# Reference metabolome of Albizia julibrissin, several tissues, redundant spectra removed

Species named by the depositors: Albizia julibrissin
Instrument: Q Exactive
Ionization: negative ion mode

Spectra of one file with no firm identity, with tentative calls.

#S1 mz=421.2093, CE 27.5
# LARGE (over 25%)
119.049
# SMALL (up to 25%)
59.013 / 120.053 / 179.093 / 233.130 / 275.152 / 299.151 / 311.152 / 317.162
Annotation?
Formula candidates: C20H29N4O6- (94% of fragment height). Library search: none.

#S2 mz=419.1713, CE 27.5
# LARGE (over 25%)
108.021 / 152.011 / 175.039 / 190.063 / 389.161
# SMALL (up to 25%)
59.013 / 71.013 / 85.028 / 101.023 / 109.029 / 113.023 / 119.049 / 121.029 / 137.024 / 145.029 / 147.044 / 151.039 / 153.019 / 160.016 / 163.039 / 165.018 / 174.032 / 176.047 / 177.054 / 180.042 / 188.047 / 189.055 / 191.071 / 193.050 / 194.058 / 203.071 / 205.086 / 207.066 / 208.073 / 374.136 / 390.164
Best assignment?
Losses from the precursor: CH2O to 389.161. Low-mass fragments fit 108.021 C4H2N3O-. Formula: undetermined. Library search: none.

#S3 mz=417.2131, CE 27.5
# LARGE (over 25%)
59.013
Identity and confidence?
Best ion formula, uncertain: C20H33O9-.

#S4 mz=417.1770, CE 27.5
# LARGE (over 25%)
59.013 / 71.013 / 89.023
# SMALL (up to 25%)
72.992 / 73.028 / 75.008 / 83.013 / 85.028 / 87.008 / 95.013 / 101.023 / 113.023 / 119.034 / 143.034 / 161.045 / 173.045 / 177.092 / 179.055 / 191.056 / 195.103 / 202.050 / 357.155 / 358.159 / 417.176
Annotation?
Best ion formula, uncertain: C19H29O10-. This spectrum alone may not be enough to confirm it.

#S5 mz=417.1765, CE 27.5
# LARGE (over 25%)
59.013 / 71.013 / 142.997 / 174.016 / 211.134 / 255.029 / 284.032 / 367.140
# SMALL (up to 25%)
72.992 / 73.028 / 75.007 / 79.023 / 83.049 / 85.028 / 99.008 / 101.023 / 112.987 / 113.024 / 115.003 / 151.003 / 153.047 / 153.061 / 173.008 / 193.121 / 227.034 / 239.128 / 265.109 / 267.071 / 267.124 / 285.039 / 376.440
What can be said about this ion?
Likely formula C19H30O10 ([M-H]-, ion C19H29O10-).

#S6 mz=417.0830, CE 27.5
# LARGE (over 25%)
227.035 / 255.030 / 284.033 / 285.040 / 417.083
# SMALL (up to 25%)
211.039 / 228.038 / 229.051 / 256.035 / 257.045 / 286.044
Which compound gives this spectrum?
Likely Juglanin, O=c1c(OC2OC(CO)C(O)C2O)c(-c2ccc(O)cc2)oc2cc(O)cc(O)c12 or a close isomer (C20H18O10, [M-H]-). (p = 0.85).
Possible structures for C20H18O10 [M-H]- (probability): Juglanin, O=c1c(OC2OC(CO)C(O)C2O)c(-c2ccc(O)cc2)oc2cc(O)cc(O)c12: 20% | Kaempferol-3-O-arabinoside, O=c1c(OC2OCC(O)C(O)C2O)c(-c2ccc(O)cc2)oc2cc(O)cc(O)c12: 14% | something else: 66%
Peaks: 227.035 C13H7O4- | 229.051 C13H9O4- | 284.033 C15H8O6-• | 285.040 C15H9O6- | 417.083 C20H17O10- (precursor)

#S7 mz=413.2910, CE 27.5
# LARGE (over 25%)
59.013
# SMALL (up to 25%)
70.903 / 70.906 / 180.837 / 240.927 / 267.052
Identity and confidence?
Likely formula C23H42O6 ([M-H]-, ion C23H41O6-).

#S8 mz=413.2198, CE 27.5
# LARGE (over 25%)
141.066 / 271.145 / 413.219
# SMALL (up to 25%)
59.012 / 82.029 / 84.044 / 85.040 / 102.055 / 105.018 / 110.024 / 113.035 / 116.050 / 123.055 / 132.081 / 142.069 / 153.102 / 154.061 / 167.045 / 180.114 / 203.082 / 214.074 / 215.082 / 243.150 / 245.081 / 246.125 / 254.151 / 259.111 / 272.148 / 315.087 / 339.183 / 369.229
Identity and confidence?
Best ion formula, uncertain: C22H29N4O4-. (p = 0.86).
Peaks: 141.066 C6H9N2O2- | 153.102 C8H13N2O- | 167.045 C7H7N2O3- | 214.074 C12H10N2O2-• | 215.082 C12H11N2O2- | 243.150 C15H19N2O- | 246.125 C13H16N3O2- | 271.145 C16H19N2O2- | 369.229 C21H29N4O2- | 413.219 C22H29N4O4- (precursor)
